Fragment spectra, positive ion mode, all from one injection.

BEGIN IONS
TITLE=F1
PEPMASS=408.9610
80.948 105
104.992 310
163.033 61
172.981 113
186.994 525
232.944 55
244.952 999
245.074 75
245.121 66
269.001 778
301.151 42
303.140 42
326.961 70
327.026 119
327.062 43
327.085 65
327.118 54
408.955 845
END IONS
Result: Probably not a sample metabolite as such: salt cluster ion, C8H12O8ClNa6+. Confidence 0.92. RT 0.4 min.

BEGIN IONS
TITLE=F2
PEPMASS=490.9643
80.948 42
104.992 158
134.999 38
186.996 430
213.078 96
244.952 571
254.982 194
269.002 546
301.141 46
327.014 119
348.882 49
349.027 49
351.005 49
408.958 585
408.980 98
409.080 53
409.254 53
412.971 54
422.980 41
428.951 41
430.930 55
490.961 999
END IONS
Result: Probably not a sample metabolite as such: salt cluster ion, C10H15O10ClNa7+. Confidence 0.64. RT 0.4 min.

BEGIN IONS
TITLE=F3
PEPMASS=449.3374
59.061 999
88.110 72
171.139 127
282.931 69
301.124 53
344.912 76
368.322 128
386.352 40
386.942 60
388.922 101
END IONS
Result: Formula candidates: C26H45N2O4+ (28% of fragment height). Low-mass fragments fit 59.061 C2H7N2+. RT 0.2 min.

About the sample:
Study design: Lipidomics of HuH-7_Lok liver cells with stable overexpression of NAFLD-associated genes (TM6SF2 wild type and E167K variant) or antisense knockdown, grown in delipidated serum medium and loaded with oleic acid. The design compares variant and wild-type overexpression with vector controls, and knockdown with scrambled controls.
Sample: run type: standard; method: positive mode QTOF; material: lipid standards
Project: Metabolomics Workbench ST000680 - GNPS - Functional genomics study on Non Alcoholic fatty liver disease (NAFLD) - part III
